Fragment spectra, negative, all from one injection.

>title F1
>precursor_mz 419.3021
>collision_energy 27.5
57.034[4.9][C3H5O-] 59.014[3.5][C2H3O2-] 61.988[1.6] 71.014[1.8][C3H3O2-]
81.035[1.3][C5H5O-] 85.030[3.5][C4H5O2-] 87.009[3.7][C3H3O3-] 96.960[1.7]
97.066[1.3][C6H9O-] 123.082[1.8][C8H11O-] 127.113[2.6][C8H15O-] 130.087[1.1]
135.045[1.2][C8H7O2-] 137.098[1.1][C9H13O-] 141.130[1.2][C9H17O-] 157.123[1.7][C9H17O2-]
161.025[1.2] 171.138[2.7][C10H19O2-] 179.036[1.2] 201.151[1.2][C11H21O3-]
315.252[1.2] 371.281[1.6][C21H39O5-] 373.296[2.6][C21H41O5-] 401.290[3.4]
419.302[100.0][C22H43O7- (precursor)]
//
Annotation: Tentative composition C22H43O7-.

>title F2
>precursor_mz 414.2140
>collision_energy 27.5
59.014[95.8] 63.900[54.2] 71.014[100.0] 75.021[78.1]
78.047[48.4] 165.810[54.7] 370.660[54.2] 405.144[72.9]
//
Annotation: Tentative composition C20H32NO8-.

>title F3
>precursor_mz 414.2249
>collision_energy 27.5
58.030[8.7][C2H4NO-] 59.014[12.3][C2H3O2-] 71.014[7.7][C3H3O2-] 73.041[3.3]
84.046[5.3][C4H6NO-] 85.030[3.5] 89.024[8.0][C3H5O3-] 101.025[4.8][C4H5O3-]
102.056[31.8][C4H8NO2-] 119.035[3.4] 128.036[100.0][C5H6NO3-] 129.103[15.4][C6H13N2O-]
130.088[25.1][C6H12NO2-] 131.091[3.6] 133.029[6.1][C8H5O2-] 135.045[4.6][C8H7O2-]
140.072[3.1] 146.046[21.8][C5H8NO4-] 154.088[4.0][C8H12NO2-] 161.025[13.6][C9H5O3-]
162.028[4.3] 171.151[8.3][C9H19N2O-] 172.098[8.8][C8H14NO3-] 179.035[4.2][C9H7O4-]
199.182[11.2][C11H23N2O-] 208.134[7.0][C12H18NO2-] 209.155[6.8][C13H21O2-] 215.140[5.2][C10H19N2O3-]
224.177[3.5] 225.161[6.4][C12H21N2O2-] 235.134[5.6][C14H19O3-] 242.188[5.1][C12H24N3O2-]
284.234[8.0] 285.182[46.0][C14H25N2O4-] 370.235[5.2][C18H32N3O5-] 414.225[75.0][C19H32N3O7- (precursor)]
//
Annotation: Tentative composition C19H32N3O7-.

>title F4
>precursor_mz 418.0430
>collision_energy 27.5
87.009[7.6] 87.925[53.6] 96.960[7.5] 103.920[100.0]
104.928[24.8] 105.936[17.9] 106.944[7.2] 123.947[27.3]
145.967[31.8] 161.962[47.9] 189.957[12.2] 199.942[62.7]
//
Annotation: Likely inorganic or metal-containing ion.

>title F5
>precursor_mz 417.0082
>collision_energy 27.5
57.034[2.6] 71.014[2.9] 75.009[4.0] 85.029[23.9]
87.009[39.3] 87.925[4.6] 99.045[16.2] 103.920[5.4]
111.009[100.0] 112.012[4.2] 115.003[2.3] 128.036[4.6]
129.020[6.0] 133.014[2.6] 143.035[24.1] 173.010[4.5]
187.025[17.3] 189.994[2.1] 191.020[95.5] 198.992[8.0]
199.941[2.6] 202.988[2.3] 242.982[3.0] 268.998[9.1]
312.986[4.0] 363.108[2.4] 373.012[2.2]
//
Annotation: By mass alone: 129.020 C5H5O4-, 111.009 C5H3O3-, 99.045 C5H7O2-, 87.009 C3H3O3-, 85.029 C4H5O2-. Tentative formulas, best first: C14H13N2O9S2- (89% of fragment height). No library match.

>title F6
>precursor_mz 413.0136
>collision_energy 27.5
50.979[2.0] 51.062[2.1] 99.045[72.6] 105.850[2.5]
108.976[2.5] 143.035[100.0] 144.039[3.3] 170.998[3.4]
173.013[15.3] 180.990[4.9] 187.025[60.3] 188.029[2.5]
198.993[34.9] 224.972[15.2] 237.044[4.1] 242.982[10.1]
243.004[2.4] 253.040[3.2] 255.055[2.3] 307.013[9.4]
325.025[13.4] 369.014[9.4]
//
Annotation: By mass alone: 143.035 C6H7O4-, 99.045 C5H7O2-. No confident formula. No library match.

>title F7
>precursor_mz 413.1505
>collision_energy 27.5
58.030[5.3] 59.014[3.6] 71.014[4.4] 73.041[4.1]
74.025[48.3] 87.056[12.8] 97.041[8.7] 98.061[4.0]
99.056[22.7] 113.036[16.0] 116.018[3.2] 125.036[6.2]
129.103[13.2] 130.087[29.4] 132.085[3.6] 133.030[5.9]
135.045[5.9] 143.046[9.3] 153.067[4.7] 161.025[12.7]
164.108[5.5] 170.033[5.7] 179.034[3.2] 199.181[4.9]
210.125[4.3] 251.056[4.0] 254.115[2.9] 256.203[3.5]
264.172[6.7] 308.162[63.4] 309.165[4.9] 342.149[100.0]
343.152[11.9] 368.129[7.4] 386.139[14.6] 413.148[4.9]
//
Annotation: Precursor loses HCN to 386.139. By mass alone: 164.108 C10H14NO-, 143.046 C5H7N2O3-, 130.087 C6H12NO2-, 129.103 C6H13N2O-, 125.036 C5H5N2O2-, 113.036 C4H5N2O2-, 99.056 C4H7N2O-, 97.041 C4H5N2O-, 87.056 C3H7N2O-, 74.025 C2H4NO2-, 58.030 C2H4NO-. Possible markers: 74.025 (glycinate). Tentative formulas, best first: C17H25N4O6S- (96% of fragment height). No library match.

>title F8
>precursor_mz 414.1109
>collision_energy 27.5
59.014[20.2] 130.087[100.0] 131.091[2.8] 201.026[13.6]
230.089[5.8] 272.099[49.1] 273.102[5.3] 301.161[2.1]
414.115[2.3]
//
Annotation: By mass alone: 130.087 C6H12NO2-, 59.014 C2H3O2-. No confident formula. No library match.

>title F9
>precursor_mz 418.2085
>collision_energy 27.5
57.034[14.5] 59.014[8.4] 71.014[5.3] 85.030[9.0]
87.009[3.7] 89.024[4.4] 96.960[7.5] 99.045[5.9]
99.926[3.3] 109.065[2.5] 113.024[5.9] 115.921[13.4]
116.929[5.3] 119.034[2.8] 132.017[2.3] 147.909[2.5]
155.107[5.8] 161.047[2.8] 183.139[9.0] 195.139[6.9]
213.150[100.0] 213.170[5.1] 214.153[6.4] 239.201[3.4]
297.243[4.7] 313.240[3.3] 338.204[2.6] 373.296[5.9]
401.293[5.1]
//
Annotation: Tentative formulas, best first: C19H32NO9- (57% of fragment height). Under C19H32NO9-: fragment formulas: 213.150 C12H21O3-, 195.139 C12H19O2-, 183.139 C11H19O2-, 155.107 C9H15O2-, 113.024 C5H5O3-, 99.045 C5H7O2-, 89.024 C3H5O3-, 85.030 C4H5O2-, 71.014 C3H3O2-, 59.014 C2H3O2-, 57.034 C3H5O-. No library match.

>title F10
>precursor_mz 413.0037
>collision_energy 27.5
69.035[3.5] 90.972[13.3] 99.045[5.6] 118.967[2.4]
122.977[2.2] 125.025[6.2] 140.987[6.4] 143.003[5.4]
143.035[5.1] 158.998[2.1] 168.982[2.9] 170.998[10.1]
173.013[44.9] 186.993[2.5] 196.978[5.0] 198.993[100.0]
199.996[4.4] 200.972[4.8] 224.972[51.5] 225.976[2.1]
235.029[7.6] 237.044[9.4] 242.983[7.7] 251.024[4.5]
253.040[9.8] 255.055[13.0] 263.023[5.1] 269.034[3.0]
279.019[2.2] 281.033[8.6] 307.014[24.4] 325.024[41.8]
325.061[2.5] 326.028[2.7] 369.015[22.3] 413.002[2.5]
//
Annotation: Precursor loses CO2 to 369.015. By mass alone: 125.025 C6H5O3-, 99.045 C5H7O2-. No confident formula. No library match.

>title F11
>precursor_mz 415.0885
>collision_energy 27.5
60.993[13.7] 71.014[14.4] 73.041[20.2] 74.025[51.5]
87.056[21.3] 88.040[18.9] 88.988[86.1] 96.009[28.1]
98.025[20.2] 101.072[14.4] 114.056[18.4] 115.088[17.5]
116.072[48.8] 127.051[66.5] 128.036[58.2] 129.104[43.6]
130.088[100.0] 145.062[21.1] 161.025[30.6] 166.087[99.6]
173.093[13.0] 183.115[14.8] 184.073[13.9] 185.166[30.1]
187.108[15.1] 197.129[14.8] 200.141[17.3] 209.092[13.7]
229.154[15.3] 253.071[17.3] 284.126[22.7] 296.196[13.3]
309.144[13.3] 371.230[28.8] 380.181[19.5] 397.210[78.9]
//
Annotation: By mass alone: 145.062 C5H9N2O3-, 130.088 C6H12NO2-, 129.104 C6H13N2O-, 128.036 C5H6NO3-, 127.051 C5H7N2O2-, 116.072 C5H10NO2-, 115.088 C5H11N2O-, 114.056 C5H8NO2-, 101.072 C4H9N2O-, 98.025 C4H4NO2-, 96.009 C4H2NO2-, 88.040 C3H6NO2-, 87.056 C3H7N2O-, 74.025 C2H4NO2-, 73.041 C2H5N2O-, 71.014 C3H3O2-. Possible markers: 74.025 (glycinate). No confident formula. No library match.

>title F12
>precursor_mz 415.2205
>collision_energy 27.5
58.030[6.4][C2H4NO-] 59.014[6.4][C2H3O2-] 71.014[15.9][C3H3O2-] 73.041[25.8][C2H5N2O-]
74.025[42.6][C2H4NO2-] 96.009[23.1][C4H2NO2-] 97.041[5.6][C4H5N2O-] 98.025[13.2][C4H4NO2-]
101.025[7.0][C4H5O3-] 113.036[9.4][C4H5N2O2-] 115.052[34.1][C4H7N2O2-] 116.072[57.1][C5H10NO2-]
127.051[7.6][C5H7N2O2-] 129.103[8.9][C6H13N2O-] 130.087[7.4][C6H12NO2-] 131.046[6.4][C4H7N2O3-]
139.087[6.1][C7H11N2O-] 143.119[10.1][C7H15N2O-] 149.097[5.3][C10H13O-] 161.046[7.1][C6H9O5-]
166.087[10.1][C9H12NO2-] 169.098[7.3][C8H13N2O2-] 185.166[28.2][C10H21N2O-] 187.109[7.3][C8H15N2O3-]
225.161[8.8][C12H21N2O2-] 229.155[8.3] 242.188[21.2][C12H24N3O2-] 283.120[9.1][C14H19O6-]
299.208[8.1] 336.193[9.3][C17H26N3O4-] 380.183[78.5][C18H26N3O6-] 381.184[8.0]
385.209[50.3][C17H29N4O6-] 386.212[6.8] 397.210[34.2][C18H29N4O6-] 415.219[100.0][C18H31N4O7- (precursor)]
//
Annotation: Tentative composition C18H31N4O7-.

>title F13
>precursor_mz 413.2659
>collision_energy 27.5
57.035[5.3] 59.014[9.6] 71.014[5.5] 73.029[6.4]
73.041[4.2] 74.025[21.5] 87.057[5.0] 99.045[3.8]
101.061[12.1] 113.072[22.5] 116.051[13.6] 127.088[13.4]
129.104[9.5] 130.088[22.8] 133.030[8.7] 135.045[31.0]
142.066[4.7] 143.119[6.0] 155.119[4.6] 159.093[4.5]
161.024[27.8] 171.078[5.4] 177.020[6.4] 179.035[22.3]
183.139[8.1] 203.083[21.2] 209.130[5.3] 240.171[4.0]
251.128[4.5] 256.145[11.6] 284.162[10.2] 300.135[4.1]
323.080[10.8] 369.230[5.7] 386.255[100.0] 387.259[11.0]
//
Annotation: Precursor loses HCN to 386.255. By mass alone: 171.078 C7H11N2O3-, 143.119 C7H15N2O-, 130.088 C6H12NO2-, 129.104 C6H13N2O-, 127.088 C6H11N2O-, 116.051 C8H6N-, 113.072 C5H9N2O-, 101.061 C5H9O2-, 74.025 C2H4NO2-, 73.029 C3H5O2-, 71.014 C3H3O2-, 59.014 C2H3O2-, 57.035 C3H5O-. Possible markers: 74.025 (glycinate). No confident formula. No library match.

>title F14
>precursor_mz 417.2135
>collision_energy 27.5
57.035[8.5][C3H5O-] 59.014[100.0][C2H3O2-] 61.988[2.4] 69.025[18.8]
71.014[25.0][C3H3O2-] 72.993[2.8] 73.029[2.7] 73.041[13.8]
83.014[3.3] 84.009[2.2] 85.029[5.0][C4H5O2-] 89.025[10.3][C3H5O3-]
99.045[5.9][C5H7O2-] 101.025[13.5][C4H5O3-] 113.025[9.9][C5H5O3-] 119.035[4.0][C4H7O4-]
130.087[3.0] 166.027[2.8] 181.051[2.3] 195.103[5.9][C11H15O3-]
210.056[3.9] 211.040[2.8] 212.103[4.3] 227.036[5.6][C13H7O4-]
240.043[2.5] 244.131[8.7] 255.030[5.2] 257.046[4.3]
272.068[2.8] 284.032[4.6] 285.040[3.8] 287.092[6.6]
357.193[3.0] 373.189[3.0] 399.201[6.0] 417.213[84.4][C20H33O9- (precursor)]
//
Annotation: Ion C20H33O9-, likely [M-H]- of C20H34O9; structure open.

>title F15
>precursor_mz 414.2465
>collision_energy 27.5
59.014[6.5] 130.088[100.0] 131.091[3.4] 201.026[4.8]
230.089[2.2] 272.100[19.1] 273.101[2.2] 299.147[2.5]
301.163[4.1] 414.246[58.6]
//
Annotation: By mass alone: 130.088 C6H12NO2-, 59.014 C2H3O2-. No confident formula. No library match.

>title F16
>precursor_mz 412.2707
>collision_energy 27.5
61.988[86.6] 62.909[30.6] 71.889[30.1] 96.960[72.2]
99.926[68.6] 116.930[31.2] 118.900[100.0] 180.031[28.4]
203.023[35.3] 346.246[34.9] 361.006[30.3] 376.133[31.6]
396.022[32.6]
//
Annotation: Tentative composition C22H38NO6-. Some main peaks are unassigned, so the spectrum may be mixed.
